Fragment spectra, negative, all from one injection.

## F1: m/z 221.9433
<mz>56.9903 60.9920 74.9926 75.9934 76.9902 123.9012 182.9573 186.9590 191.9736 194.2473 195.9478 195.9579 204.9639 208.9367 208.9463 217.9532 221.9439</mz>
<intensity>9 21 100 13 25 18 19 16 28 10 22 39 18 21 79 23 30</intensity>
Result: Likely inorganic or metal-containing ion. (p = 0.80). It comes off at 11.9 min. Energy setting: 35.

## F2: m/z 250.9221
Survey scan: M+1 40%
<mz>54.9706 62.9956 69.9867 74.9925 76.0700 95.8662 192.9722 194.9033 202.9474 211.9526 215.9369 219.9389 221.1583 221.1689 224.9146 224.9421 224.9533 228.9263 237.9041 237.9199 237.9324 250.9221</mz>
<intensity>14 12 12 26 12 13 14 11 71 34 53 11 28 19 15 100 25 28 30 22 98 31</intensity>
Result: Likely inorganic or metal-containing ion. (p = 0.80). It comes off at 12.6 min. Energy setting: 35.

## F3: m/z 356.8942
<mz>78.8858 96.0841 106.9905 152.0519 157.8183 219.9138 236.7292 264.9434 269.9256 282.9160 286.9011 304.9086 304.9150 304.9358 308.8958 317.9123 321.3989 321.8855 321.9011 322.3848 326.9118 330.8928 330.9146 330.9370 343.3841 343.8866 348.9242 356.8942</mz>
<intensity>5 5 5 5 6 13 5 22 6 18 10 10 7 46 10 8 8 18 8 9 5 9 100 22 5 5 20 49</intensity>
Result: Likely inorganic or metal-containing ion. (p = 0.80). It comes off at 12.4 min. Energy setting: 35.

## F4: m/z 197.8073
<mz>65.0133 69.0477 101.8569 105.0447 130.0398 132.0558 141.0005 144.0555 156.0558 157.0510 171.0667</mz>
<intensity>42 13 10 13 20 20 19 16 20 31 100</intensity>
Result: No confident formula. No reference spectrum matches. It comes off at 12.7 min. Energy setting: 35.

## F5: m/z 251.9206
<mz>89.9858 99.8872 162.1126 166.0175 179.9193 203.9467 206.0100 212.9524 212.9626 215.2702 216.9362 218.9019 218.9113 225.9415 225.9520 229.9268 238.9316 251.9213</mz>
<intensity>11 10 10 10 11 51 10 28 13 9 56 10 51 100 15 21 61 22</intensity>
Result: Likely inorganic or metal-containing ion. (p = 0.65). It comes off at 12.2 min. Energy setting: 35.

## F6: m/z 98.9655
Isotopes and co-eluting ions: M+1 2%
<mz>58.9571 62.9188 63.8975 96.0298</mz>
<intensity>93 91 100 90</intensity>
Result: Likely inorganic or metal-containing ion. (p = 0.65). It comes off at 11.9 min. Energy setting: 35.

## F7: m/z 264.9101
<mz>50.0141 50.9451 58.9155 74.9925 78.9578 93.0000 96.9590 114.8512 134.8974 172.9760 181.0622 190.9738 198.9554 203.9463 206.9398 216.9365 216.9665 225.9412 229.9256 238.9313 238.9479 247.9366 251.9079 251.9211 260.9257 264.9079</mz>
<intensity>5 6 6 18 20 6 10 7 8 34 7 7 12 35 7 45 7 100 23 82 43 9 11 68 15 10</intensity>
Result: Likely inorganic or metal-containing ion. (p = 0.80). It comes off at 11.4 min. Energy setting: 35.

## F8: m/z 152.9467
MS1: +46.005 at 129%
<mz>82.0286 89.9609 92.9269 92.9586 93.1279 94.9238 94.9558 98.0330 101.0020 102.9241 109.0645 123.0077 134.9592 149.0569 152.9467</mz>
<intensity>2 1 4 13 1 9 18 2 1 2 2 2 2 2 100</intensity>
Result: Likely inorganic or metal-containing ion. (p = 0.80). It comes off at 11.1 min. Energy setting: 35.

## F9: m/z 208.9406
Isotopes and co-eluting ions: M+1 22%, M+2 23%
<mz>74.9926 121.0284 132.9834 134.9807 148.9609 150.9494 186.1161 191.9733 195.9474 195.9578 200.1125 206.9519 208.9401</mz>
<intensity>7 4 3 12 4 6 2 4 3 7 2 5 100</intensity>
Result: Likely inorganic or metal-containing ion. (p = 0.80). It comes off at 11.3 min. Energy setting: 35.

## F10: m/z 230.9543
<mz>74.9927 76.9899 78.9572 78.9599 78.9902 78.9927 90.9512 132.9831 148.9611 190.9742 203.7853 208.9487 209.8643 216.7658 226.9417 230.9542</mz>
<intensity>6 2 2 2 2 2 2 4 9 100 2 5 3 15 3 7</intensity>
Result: Likely inorganic or metal-containing ion. (p = 0.80). It comes off at 11.4 min. Energy setting: 35.

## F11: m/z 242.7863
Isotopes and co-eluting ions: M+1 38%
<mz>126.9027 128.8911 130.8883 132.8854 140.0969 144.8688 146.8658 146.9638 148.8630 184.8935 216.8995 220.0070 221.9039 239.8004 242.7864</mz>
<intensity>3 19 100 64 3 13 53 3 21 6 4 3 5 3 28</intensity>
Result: Likely inorganic or metal-containing ion. (p = 0.80). It comes off at 11.0 min. Energy setting: 35.

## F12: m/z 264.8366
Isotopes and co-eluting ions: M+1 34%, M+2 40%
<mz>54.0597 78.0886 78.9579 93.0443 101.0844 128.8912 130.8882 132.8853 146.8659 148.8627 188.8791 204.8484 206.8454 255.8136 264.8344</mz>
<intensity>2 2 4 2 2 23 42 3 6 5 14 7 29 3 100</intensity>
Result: Likely inorganic or metal-containing ion. (p = 0.65). It comes off at 11.2 min. Energy setting: 35.

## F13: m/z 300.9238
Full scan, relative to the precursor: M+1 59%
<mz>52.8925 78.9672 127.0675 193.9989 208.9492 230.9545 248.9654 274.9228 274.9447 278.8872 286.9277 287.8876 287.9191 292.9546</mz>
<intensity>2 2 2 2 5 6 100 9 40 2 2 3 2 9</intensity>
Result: Likely inorganic or metal-containing ion. (p = 0.80). It comes off at 12.4 min. Energy setting: 35.

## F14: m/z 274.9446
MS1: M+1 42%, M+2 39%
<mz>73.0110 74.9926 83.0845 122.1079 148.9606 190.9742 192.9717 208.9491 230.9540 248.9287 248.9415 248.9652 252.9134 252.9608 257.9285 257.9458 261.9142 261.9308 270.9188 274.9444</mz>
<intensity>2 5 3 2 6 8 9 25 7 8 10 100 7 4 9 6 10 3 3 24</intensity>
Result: Likely inorganic or metal-containing ion. (p = 0.80). It comes off at 11.7 min. Energy setting: 35.

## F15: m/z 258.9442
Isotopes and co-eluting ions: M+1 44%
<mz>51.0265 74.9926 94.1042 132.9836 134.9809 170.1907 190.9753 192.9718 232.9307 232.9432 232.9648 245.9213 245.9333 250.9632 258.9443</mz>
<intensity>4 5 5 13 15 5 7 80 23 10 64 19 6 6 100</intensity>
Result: Likely inorganic or metal-containing ion. (p = 0.80). It comes off at 12.5 min. Energy setting: 35.

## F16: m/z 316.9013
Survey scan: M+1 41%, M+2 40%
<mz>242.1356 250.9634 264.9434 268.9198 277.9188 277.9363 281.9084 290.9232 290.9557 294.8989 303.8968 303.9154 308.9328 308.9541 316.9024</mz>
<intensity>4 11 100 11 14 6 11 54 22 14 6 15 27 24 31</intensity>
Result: Likely inorganic or metal-containing ion. (p = 0.80). It comes off at 11.5 min. Energy setting: 35.

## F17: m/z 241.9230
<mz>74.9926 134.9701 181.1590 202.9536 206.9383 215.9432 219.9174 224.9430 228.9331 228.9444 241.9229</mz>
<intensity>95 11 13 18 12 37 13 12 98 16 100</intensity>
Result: Likely inorganic or metal-containing ion. (p = 0.80). It comes off at 11.8 min. Energy setting: 35.

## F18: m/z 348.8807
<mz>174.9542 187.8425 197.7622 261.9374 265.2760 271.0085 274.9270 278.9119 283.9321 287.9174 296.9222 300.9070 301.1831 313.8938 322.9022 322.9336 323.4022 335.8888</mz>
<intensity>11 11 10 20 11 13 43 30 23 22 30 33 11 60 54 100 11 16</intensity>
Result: Likely inorganic or metal-containing ion. (p = 0.65) The spectrum may be mixed. It comes off at 11.8 min. Energy setting: 35.

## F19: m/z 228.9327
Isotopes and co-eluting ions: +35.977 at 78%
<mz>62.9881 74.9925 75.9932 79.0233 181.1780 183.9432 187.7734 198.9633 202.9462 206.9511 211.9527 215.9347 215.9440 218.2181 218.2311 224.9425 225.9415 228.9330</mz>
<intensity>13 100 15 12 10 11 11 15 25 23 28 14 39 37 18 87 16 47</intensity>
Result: Likely inorganic or metal-containing ion. (p = 0.65). It comes off at 11.7 min. Energy setting: 35.

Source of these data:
Mass spectrometer: Q Exactive
Sample: run type: blank; method: HILIC negative mode DDA
Title: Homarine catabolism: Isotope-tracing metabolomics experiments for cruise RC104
